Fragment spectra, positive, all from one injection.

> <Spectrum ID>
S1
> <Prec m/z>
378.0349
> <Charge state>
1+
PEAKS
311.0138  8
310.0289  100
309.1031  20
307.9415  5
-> Reads as inorganic or metal-containing ion. This scan alone may not settle the call. Estimated probability 0.78. It comes off at 2613 s. Collision energy 35.

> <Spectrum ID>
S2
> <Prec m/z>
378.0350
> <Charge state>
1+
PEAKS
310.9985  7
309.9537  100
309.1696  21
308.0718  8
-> Reads as inorganic or metal-containing ion. This scan alone may not settle the call. Estimated probability 0.78. It comes off at 2598 s. Collision energy 35.

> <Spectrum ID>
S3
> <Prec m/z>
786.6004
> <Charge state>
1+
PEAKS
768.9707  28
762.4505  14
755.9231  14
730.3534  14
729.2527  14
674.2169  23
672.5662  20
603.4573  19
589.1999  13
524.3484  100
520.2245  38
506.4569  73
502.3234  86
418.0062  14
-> Best ion formula, uncertain: C44H85NO8P+. Much of the strong signal is not assigned to this ion. It comes off at 2601 s. Collision energy 35.

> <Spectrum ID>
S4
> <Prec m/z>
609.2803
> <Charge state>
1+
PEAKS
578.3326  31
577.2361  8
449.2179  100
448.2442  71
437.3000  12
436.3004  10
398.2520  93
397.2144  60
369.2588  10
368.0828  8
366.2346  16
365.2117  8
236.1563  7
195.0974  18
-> [M+H]+ of C33H40N2O9; best candidate, uncertain: Reserpine, COC(=O)C1C2CC3c4[nH]c5cc(OC)ccc5c4CCN3CC2CC(OC(=O)c2cc(OC)c(OC)c(OC)c2)C1OC. This scan alone may not settle the call. Estimated probability 0.58. It comes off at 2597 s. Collision energy 35.
Possible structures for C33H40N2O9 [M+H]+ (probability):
  Reserpine, COC(=O)C1C2CC3c4[nH]c5cc(OC)ccc5c4CCN3CC2CC(OC(=O)c2cc(OC)c(OC)c(OC)c2)C1OC 0.58
  Methoserpidine, COC(=O)C1C2CC3c4[nH]c5ccc(OC)cc5c4CCN3CC2CC(OC(=O)c2cc(OC)c(OC)c(OC)c2)C1OC 0.18
  something else 0.24
Peak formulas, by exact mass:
  195.0974 C6H15N2O5+
  365.2117 C24H29O3+

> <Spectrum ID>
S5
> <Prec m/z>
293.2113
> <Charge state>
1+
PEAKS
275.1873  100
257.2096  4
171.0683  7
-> Best ion formula, uncertain: C18H29O3+. This scan alone may not settle the call. Much of the strong signal is not assigned to this ion. It comes off at 2609 s. Collision energy 35.

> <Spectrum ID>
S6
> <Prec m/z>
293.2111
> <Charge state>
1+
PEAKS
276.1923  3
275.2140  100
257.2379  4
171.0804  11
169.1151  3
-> Best ion formula, uncertain: C18H29O3+. This scan alone may not settle the call. Much of the strong signal is not assigned to this ion. It comes off at 2611 s. Collision energy 35.

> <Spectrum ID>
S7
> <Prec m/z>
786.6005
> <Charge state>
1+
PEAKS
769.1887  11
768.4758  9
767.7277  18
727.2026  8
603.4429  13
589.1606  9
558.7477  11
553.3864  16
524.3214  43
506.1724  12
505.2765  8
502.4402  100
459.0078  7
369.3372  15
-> Tentatively the lipid PS O-38:1 (C44H86NO9P, [M+H-H2O]+). Estimated probability 0.57. It comes off at 2614 s. Collision energy 35.
Peak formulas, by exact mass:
  369.3372 C23H45O3+
  502.4402 C29H61NO3P+
  553.3864 C28H58O8P+
  603.4429 C33H64O7P+

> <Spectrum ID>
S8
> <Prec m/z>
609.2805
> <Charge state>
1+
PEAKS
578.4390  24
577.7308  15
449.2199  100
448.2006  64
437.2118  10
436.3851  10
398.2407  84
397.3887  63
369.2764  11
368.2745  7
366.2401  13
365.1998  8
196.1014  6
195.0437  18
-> [M+H]+ of C33H40N2O9; best candidate, uncertain: Reserpine, COC(=O)C1C2CC3c4[nH]c5cc(OC)ccc5c4CCN3CC2CC(OC(=O)c2cc(OC)c(OC)c(OC)c2)C1OC. This scan alone may not settle the call. Estimated probability 0.58. It comes off at 2608 s. Collision energy 35.
Possible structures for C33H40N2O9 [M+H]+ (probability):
  Reserpine, COC(=O)C1C2CC3c4[nH]c5cc(OC)ccc5c4CCN3CC2CC(OC(=O)c2cc(OC)c(OC)c(OC)c2)C1OC 0.58
  Methoserpidine, COC(=O)C1C2CC3c4[nH]c5ccc(OC)cc5c4CCN3CC2CC(OC(=O)c2cc(OC)c(OC)c(OC)c2)C1OC 0.05
  something else 0.37
Peak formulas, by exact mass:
  195.0437 C13H7O2+
  365.1998 C26H25N2+
  437.2118 C30H29O3+

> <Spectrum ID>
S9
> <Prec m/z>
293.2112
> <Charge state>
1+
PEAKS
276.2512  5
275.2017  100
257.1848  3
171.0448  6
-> Best ion formula, uncertain: C18H29O3+. Estimated probability 0.79. It comes off at 2617 s. Collision energy 35.
Peak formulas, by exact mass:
  275.2017 C18H27O2+

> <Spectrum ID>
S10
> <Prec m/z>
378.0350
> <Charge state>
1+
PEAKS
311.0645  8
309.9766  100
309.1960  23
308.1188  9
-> Reads as inorganic or metal-containing ion. This scan alone may not settle the call. Estimated probability 0.78. It comes off at 2594 s. Collision energy 35.

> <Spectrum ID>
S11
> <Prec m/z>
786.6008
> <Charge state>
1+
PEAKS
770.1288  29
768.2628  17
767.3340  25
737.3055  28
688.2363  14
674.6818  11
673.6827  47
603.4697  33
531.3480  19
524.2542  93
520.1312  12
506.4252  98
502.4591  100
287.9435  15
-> Best ion formula, uncertain: C44H85NO8P+. Much of the strong signal is not assigned to this ion. It comes off at 2606 s. Collision energy 35.

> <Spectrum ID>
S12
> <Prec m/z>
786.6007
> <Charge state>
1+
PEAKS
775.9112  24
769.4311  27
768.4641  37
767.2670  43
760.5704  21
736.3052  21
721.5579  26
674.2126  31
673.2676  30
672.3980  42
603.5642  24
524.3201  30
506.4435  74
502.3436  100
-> Best ion formula, uncertain: C44H85NO8P+. Much of the strong signal is not assigned to this ion. It comes off at 2594 s. Collision energy 35.

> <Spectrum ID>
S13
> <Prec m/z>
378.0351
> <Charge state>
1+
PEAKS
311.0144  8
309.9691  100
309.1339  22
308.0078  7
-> Reads as inorganic or metal-containing ion. This scan alone may not settle the call. Estimated probability 0.78. It comes off at 2616 s. Collision energy 35.

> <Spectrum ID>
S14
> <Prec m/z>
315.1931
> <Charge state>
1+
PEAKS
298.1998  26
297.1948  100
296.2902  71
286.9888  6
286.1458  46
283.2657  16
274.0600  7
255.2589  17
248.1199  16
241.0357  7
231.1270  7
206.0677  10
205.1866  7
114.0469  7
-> Best ion formula, uncertain: C18H28NaO3+. This ion alone may not settle the call. Much of the strong signal is not assigned to this ion. It comes off at 2615 s. Collision energy 35.

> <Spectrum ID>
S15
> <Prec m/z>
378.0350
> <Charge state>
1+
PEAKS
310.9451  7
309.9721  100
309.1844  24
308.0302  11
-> Reads as inorganic or metal-containing ion. Estimated probability 0.80. It comes off at 2618 s. Collision energy 35.

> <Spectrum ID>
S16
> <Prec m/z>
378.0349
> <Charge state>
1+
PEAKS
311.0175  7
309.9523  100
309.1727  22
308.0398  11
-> Reads as inorganic or metal-containing ion. This scan alone may not settle the call. Estimated probability 0.78. It comes off at 2592 s. Collision energy 35.

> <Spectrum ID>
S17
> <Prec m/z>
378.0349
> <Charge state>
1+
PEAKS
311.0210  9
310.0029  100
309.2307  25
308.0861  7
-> Reads as inorganic or metal-containing ion. This scan alone may not settle the call. Estimated probability 0.78. It comes off at 2602 s. Collision energy 35.

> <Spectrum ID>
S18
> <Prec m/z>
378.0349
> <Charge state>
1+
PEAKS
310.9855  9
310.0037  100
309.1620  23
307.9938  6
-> Reads as inorganic or metal-containing ion. This scan alone may not settle the call. Estimated probability 0.78. It comes off at 2596 s. Collision energy 35.

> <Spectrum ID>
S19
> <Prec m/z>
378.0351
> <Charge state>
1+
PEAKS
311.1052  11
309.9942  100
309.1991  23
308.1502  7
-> Reads as inorganic or metal-containing ion. This scan alone may not settle the call. Estimated probability 0.78. It comes off at 2607 s. Collision energy 35.

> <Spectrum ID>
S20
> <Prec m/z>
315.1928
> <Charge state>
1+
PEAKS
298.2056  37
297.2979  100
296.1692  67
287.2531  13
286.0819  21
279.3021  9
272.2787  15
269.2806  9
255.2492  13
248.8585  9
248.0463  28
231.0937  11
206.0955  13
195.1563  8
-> Best ion formula, uncertain: C18H28NaO3+. This ion alone may not settle the call. Much of the strong signal is not assigned to this ion. It comes off at 2613 s. Collision energy 35.

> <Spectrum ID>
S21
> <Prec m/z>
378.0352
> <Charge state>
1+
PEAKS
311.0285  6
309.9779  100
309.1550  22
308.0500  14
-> Reads as inorganic or metal-containing ion. This scan alone may not settle the call. Estimated probability 0.78. It comes off at 2604 s. Collision energy 35.

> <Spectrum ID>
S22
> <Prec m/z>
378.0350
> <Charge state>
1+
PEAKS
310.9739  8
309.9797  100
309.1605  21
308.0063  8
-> Reads as inorganic or metal-containing ion. Estimated probability 0.80. It comes off at 2606 s. Collision energy 35.

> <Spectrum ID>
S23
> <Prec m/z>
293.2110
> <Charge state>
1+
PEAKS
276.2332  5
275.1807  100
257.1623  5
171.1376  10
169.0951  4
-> Best ion formula, uncertain: C18H29O3+. This scan alone may not settle the call. Much of the strong signal is not assigned to this ion. It comes off at 2613 s. Collision energy 35.

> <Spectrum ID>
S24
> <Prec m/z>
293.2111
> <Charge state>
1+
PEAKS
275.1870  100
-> Best ion formula, uncertain: C18H29O3+. This scan alone may not settle the call. Much of the strong signal is not assigned to this ion. It comes off at 2605 s. Collision energy 35.

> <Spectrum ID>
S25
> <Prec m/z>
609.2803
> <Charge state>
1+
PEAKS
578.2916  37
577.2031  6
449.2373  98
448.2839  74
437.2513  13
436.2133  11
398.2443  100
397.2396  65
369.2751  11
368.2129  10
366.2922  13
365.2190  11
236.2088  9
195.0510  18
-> [M+H]+ of C33H40N2O9; best candidate, uncertain: Reserpine, COC(=O)C1C2CC3c4[nH]c5cc(OC)ccc5c4CCN3CC2CC(OC(=O)c2cc(OC)c(OC)c(OC)c2)C1OC. This scan alone may not settle the call. Estimated probability 0.58. It comes off at 2595 s. Collision energy 35.
Possible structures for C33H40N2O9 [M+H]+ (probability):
  Reserpine, COC(=O)C1C2CC3c4[nH]c5cc(OC)ccc5c4CCN3CC2CC(OC(=O)c2cc(OC)c(OC)c(OC)c2)C1OC 0.58
  Methoserpidine, COC(=O)C1C2CC3c4[nH]c5ccc(OC)cc5c4CCN3CC2CC(OC(=O)c2cc(OC)c(OC)c(OC)c2)C1OC 0.18
  something else 0.24
Peak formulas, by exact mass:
  195.0510 C6H11O7+
  436.2133 C26H30NO5+
  448.2839 C29H38NO3+

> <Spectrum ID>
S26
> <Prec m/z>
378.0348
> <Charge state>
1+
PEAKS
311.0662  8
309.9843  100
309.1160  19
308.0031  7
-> Reads as inorganic or metal-containing ion. This scan alone may not settle the call. Estimated probability 0.78. It comes off at 2600 s. Collision energy 35.

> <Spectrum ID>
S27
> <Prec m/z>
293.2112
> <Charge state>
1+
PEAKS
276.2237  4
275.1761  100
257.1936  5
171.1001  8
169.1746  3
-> Best ion formula, uncertain: C18H29O3+. This scan alone may not settle the call. Much of the strong signal is not assigned to this ion. It comes off at 2615 s. Collision energy 35.

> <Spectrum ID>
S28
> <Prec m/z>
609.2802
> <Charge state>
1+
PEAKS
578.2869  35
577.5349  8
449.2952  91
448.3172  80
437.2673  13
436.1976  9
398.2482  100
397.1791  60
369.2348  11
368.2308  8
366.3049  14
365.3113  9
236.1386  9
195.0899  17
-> [M+H]+ of C33H40N2O9; best candidate, uncertain: Reserpine, COC(=O)C1C2CC3c4[nH]c5cc(OC)ccc5c4CCN3CC2CC(OC(=O)c2cc(OC)c(OC)c(OC)c2)C1OC. This scan alone may not settle the call. Estimated probability 0.58. It comes off at 2593 s. Collision energy 35.
Possible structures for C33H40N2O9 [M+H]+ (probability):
  Reserpine, COC(=O)C1C2CC3c4[nH]c5cc(OC)ccc5c4CCN3CC2CC(OC(=O)c2cc(OC)c(OC)c(OC)c2)C1OC 0.58
  Methoserpidine, COC(=O)C1C2CC3c4[nH]c5ccc(OC)cc5c4CCN3CC2CC(OC(=O)c2cc(OC)c(OC)c(OC)c2)C1OC 0.18
  something else 0.24
Peak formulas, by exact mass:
  195.0899 C13H11N2+
  398.2482 C28H32NO+
  436.1976 C22H30NO8+

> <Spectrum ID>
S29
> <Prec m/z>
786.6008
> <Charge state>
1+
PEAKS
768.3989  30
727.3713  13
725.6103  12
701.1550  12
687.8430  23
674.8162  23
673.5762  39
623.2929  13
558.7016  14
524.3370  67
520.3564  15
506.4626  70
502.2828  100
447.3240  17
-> Best ion formula, uncertain: C44H85NO8P+. Estimated probability 0.66. It comes off at 2603 s. Collision energy 35.
Peak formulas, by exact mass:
  447.3240 C24H48O5P+
  524.3370 C25H51NO8P+
  673.5762 C43H77O5+

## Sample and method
Listed for the study as a whole: Jatropha curcas, blank sample
Acquired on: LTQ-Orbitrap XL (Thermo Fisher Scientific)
This injection: tissue: fruit; organism: Jatropha curcas; isolate: KDRI2022_SE15_JC0001; dev stage: stage 1 (female flower-buds)
Title: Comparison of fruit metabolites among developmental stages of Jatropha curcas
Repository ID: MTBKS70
